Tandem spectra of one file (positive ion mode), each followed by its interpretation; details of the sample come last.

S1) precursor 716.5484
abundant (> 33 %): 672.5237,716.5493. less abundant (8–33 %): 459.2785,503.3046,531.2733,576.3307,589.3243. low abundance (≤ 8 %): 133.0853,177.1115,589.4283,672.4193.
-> Best ion formula, uncertain: C36H78NO12+. Retention time: 136 s.

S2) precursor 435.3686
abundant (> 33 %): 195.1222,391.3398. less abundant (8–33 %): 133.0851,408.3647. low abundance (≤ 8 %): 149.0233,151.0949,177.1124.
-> C24H51O6+; most likely C24H50O6 as [M+H]+. No structure assigned. A better scan would help confirm this. Retention time: 155 s.
Candidates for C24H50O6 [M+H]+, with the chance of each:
  CCCCCCCCCCCCCCOCCOCCOCCOCCOCCO (0.44)
  something else (0.56)

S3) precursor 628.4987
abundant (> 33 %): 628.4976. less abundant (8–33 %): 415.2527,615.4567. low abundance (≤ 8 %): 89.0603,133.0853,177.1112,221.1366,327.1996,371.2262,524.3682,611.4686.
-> C32H70NO10+; most likely C32H66O10 as [M+NH4]+. No structure assigned. Retention time: 138 s.
Candidates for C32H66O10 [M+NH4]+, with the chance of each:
  CCCCCCCCCCCCCCOCCOCCOCCOCCOCCOCCOCCOCCOCCO (0.40)
  CCCCCCCCCCCCC(C)OCCOCCOCCOCCOCCOCCOCCOCCOCCO (in silico) (0.03)
  something else (0.57)

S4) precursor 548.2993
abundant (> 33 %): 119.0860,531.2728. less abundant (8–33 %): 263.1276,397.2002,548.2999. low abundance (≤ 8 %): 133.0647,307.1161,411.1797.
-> Neutral losses: NH3 to 531.2728. C33H42NO6+; most likely C33H38O6 as [M+NH4]+. No structure assigned. Retention time: 135 s.

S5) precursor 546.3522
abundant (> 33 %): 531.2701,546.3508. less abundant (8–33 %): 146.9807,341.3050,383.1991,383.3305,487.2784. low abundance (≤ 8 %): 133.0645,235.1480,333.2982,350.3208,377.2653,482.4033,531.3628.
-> Neutral losses: C3H9N to 487.2784. Assigned ions: 487.2784 C23H45NaO7P+, 341.3050 C21H41O3+, 333.2982 C19H41O4+, 146.9807 C2H5NaO4P+. Best ion formula, uncertain: C26H54NNaO7P+. Class: Glycerophospholipids. Retention time: 140 s.

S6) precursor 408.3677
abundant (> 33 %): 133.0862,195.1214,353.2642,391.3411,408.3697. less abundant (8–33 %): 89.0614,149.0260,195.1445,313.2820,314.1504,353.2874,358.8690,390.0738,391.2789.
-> Neutral losses: NH3 to 391.3411. Assigned ions: 391.3411 C22H47O5+, 195.1214 C8H19O5+. C22H50NO5+; most likely C22H46O5 as [M+NH4]+. No structure assigned. Class: Organooxygen compounds. Retention time: 166 s.
Candidates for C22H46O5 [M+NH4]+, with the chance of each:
  2-[2-[2-(2-tetradecoxyethoxy)ethoxy]ethoxy]ethanol, CCCCCCCCCCCCCCOCCOCCOCCOCCO (0.39)
  something else (0.61)

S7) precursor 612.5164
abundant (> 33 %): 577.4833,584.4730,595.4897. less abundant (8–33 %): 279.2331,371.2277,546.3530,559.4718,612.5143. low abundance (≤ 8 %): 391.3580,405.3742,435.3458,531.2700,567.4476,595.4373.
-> Neutral losses: NH3 to 595.4897. C36H70NO6+; most likely C36H66O6 as [M+NH4]+. No structure assigned. Retention time: 141 s.

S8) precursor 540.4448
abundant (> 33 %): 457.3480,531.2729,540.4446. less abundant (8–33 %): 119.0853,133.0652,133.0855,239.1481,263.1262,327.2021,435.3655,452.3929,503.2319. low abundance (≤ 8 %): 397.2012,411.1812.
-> Best ion formula, uncertain: C28H62NO8+. Some main peaks are unassigned, so the spectrum may be mixed. Retention time: 156 s.

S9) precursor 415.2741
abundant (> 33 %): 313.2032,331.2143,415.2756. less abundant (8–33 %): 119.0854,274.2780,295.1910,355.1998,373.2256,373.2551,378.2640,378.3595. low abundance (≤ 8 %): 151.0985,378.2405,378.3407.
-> Neutral losses: C3H6 to 373.2256. Fragments with one fitting formula: 119.0854 C9H11+. Retention time: 135 s.

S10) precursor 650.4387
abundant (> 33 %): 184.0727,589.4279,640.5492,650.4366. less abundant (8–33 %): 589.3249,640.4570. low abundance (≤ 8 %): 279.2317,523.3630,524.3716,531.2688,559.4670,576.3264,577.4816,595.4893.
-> Best ion formula, uncertain: C33H65NO9P+. Retention time: 147 s.

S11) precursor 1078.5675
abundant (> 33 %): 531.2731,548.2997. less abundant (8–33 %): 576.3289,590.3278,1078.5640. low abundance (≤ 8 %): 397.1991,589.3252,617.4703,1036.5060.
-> Best ion formula, uncertain: C66H80NO12+. Another ion of the same compound would help confirm this. Some main peaks are unassigned, so the spectrum may be mixed. Retention time: 134 s.

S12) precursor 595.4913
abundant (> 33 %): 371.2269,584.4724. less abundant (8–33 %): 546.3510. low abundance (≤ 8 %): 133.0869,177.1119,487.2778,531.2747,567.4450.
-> Best ion formula, uncertain: C36H67O6+. Another ion of the same compound would help confirm this. Some main peaks are unassigned, so the spectrum may be mixed. Retention time: 141 s.

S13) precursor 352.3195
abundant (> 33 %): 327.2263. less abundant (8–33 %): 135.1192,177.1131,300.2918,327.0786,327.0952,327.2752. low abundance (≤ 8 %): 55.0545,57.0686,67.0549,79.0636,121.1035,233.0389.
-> Best ion formula, uncertain: C22H42NO2+. A better scan would help confirm this. Some main peaks are unassigned, so the spectrum may be mixed. Retention time: 147 s.

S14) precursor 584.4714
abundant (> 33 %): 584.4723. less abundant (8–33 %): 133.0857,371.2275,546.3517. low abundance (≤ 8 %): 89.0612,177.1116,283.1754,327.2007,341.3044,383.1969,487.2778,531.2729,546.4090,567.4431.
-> Neutral losses: NH3 to 567.4431. Assigned ions: 567.4431 C30H63O9+, 371.2275 C16H35O9+, 177.1116 C8H17O4+, 133.0857 C6H13O3+. [M+NH4]+ of C30H62O9; a weak lead is CCCCCCCCCCCCCCOCCOCCOCCOCCOCCOCCOCCOCCO or something close to it. Retention time: 141 s.
Candidates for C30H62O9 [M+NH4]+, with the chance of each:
  CCCCCCCCCCCCCCOCCOCCOCCOCCOCCOCCOCCOCCO (0.42)
  CCCCCCCCCCCCC(C)OCCOCCOCCOCCOCCOCCOCCOCCO (in silico) (0.05)
  something else (0.53)

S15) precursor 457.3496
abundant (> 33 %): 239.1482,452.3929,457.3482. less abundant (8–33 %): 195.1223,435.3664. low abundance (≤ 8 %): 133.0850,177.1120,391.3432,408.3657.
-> C24H50NaO6+; most likely C24H50O6 as [M+Na]+. No structure assigned. Retention time: 155 s.
Candidates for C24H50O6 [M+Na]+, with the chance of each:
  CCCCCCCCCCCCCCOCCOCCOCCOCCOCCO (0.50)
  something else (0.50)

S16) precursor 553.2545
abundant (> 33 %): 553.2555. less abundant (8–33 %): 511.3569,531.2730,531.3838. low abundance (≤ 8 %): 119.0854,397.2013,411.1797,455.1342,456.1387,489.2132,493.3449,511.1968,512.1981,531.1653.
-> Best ion formula, uncertain: C33H38NaO6+. Another ion of the same compound would help confirm this. Retention time: 130 s.

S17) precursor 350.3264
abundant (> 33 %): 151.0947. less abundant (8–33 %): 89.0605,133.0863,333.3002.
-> Neutral losses: NH3 to 333.3002. Best ion formula, uncertain: C19H44NO4+. The call may need more than this one scan. Some main peaks are unassigned, so the spectrum may be mixed. Retention time: 139 s.

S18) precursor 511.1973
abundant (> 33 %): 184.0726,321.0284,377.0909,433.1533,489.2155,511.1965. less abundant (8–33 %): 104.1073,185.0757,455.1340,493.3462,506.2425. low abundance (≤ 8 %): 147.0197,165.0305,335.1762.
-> Neutral losses: C4H8 to 455.1340, C6H6 to 433.1533. Fragments with one fitting formula: 104.1073 C5H14NO+. Retention time: 130 s.

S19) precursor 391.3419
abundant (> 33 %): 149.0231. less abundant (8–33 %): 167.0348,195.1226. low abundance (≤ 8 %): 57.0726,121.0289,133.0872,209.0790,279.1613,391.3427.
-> Best ion formula, uncertain: C22H47O5+. A better scan would help confirm this. Retention time: 160 s.

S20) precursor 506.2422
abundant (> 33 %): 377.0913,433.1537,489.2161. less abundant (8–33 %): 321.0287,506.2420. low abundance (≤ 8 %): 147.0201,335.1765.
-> Neutral losses: NH3 to 489.2161. Main product ions: 489.2161 C23H39O7P2+, 433.1537 C19H31O7P2+, 377.0913 C15H23O7P2+, 321.0287 C11H15O7P2+, 147.0201 C5H8O3P+. C23H42NO7P2+; most likely C23H38O7P2 as [M+NH4]+. No structure assigned. Retention time: 130 s.
Candidates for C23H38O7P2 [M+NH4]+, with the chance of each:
  CC(C)(C)c1cc(C(C)(C)C)c(OP2OCC3(CO2)COP(=O)(O)OC3)c(C(C)(C)C)c1 (in silico) (0.18)
  something else (0.82)

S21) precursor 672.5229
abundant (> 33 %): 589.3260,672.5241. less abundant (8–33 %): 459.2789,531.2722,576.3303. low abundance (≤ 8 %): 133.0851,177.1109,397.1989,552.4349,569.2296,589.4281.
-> Best ion formula, uncertain: C34H74NO11+. Retention time: 136 s.

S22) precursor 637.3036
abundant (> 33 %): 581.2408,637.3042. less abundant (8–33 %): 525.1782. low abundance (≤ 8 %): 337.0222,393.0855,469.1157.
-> Neutral losses: C4H8 to 581.2408. Best ion formula, uncertain: C33H51O8P2+. Another ion of the same compound would help confirm this. Retention time: 153 s.

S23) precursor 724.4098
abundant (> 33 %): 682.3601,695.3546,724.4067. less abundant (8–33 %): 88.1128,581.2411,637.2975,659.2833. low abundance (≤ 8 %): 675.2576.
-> Neutral losses: C3H6 to 682.3601. Fragments with one fitting formula: 88.1128 C5H14N+. Retention time: 157 s.

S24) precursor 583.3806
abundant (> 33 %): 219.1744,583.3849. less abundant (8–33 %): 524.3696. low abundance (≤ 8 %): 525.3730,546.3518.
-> Candidate ion formulas, none certain: C30H56NaO9+, score 0.12. Retention time: 152 s.

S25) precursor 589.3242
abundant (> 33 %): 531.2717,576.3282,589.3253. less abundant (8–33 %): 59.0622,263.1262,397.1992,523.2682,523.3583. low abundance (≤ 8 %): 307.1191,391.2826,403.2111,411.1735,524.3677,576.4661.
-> Best ion formula, uncertain: C35H45N2O6+. Another ion of the same compound would help confirm this. Retention time: 146 s.

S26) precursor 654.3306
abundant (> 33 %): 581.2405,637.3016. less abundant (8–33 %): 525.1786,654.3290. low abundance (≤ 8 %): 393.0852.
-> Neutral losses: NH3 to 637.3016. [M+NH4]+ of C33H50O8P2; best candidate, uncertain: CC(C)(C)c1ccc(OP2(=O)OCC3(CO2)COP(=O)(Oc2ccc(C(C)(C)C)cc2C(C)(C)C)OC3)c(C(C)(C)C)c1. Retention time: 154 s.
Candidates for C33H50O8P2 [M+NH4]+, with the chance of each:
  CC(C)(C)c1ccc(OP2(=O)OCC3(CO2)COP(=O)(Oc2ccc(C(C)(C)C)cc2C(C)(C)C)OC3)c(C(C)(C)C)c1 (0.63)
  something else (0.37)

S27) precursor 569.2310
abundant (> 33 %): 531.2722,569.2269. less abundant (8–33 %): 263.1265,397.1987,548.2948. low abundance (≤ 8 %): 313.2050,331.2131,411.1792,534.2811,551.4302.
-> Best ion formula, uncertain: C33H38KO6+. Another ion of the same compound would help confirm this. Some main peaks are unassigned, so the spectrum may be mixed. Retention time: 136 s.

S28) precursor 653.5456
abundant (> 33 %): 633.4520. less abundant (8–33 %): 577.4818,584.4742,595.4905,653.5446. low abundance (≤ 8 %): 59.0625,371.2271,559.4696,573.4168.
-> Best ion formula, uncertain: C38H73N2O6+. Another ion of the same compound would help confirm this. Some main peaks are unassigned, so the spectrum may be mixed. Retention time: 141 s.

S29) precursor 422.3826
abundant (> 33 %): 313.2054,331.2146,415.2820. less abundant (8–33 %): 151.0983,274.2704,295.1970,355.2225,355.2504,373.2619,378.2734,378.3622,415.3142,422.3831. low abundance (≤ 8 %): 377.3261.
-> Best ion formula, uncertain: C23H52NO5+. A better scan would help confirm this. Some main peaks are unassigned, so the spectrum may be mixed. Retention time: 135 s.

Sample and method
Sample metadata: run type: pooled QC
Project: Metabolomics Workbench ST000668 - GNPS - Diet manipulation on the lipidome
